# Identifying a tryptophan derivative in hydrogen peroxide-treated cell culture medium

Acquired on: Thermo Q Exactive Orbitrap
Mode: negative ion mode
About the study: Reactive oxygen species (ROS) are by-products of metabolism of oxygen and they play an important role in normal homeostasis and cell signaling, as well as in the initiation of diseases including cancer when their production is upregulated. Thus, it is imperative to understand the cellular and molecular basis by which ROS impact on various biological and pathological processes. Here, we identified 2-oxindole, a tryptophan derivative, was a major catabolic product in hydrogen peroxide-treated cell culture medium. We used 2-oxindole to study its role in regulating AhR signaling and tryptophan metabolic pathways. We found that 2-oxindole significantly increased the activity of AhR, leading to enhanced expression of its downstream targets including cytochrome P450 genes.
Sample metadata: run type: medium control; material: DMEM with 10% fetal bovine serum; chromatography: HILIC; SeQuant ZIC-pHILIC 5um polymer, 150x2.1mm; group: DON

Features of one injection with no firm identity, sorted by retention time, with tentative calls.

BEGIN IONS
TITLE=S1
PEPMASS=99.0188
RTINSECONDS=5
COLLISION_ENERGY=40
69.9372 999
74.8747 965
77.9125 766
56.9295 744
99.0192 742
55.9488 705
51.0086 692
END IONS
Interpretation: Likely inorganic or metal-containing ion. Confidence 0.65.

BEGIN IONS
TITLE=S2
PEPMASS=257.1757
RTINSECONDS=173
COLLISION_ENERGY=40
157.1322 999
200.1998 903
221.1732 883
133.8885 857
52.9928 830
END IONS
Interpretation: Tentative composition C14H25O4-. Much of the strong signal is not assigned to this ion.

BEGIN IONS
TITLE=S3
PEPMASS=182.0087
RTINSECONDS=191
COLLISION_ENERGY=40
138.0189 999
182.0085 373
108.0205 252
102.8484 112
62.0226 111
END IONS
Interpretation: Ion C7H4NO5-, likely [M-H]- of C7H5NO5; structure open.

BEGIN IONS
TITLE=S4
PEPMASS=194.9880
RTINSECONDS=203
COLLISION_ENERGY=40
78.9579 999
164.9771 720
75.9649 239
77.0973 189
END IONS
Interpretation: Likely inorganic or metal-containing ion. Confidence 0.65.

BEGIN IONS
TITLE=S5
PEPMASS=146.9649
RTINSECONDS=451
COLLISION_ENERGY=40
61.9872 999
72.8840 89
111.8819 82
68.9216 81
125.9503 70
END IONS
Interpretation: Likely inorganic or metal-containing ion. Confidence 0.65.

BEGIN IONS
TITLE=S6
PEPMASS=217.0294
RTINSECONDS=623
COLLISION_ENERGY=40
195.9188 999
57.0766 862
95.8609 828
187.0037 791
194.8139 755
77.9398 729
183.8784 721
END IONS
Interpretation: Likely inorganic or metal-containing ion. Confidence 0.65.

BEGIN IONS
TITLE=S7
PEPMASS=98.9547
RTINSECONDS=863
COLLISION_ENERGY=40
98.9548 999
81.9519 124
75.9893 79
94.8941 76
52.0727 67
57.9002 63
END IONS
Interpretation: Likely inorganic or metal-containing ion. Confidence 0.65.

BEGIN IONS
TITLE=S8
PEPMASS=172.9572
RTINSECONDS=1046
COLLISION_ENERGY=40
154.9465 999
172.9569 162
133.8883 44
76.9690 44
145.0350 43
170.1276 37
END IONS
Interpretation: Likely inorganic or metal-containing ion. Confidence 0.65.

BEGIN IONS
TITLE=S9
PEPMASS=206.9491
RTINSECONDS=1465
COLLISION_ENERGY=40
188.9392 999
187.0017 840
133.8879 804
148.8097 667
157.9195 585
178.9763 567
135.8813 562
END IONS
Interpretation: Likely inorganic or metal-containing ion. Confidence 0.65.

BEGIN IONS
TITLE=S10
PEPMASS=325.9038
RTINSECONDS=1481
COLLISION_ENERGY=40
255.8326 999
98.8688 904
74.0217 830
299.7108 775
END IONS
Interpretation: Likely inorganic or metal-containing ion. Confidence 0.65.

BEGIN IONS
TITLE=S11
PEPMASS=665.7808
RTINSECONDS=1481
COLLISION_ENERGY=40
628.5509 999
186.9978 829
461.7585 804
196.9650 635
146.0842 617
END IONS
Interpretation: Likely inorganic or metal-containing ion. Confidence 0.65.

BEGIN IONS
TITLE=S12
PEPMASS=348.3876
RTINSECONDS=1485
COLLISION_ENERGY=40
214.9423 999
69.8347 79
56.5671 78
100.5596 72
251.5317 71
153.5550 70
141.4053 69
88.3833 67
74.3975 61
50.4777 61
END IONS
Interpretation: Likely multiply charged ion. Another ion of the same compound would help confirm this. Confidence 0.90. The spectrum may be mixed.
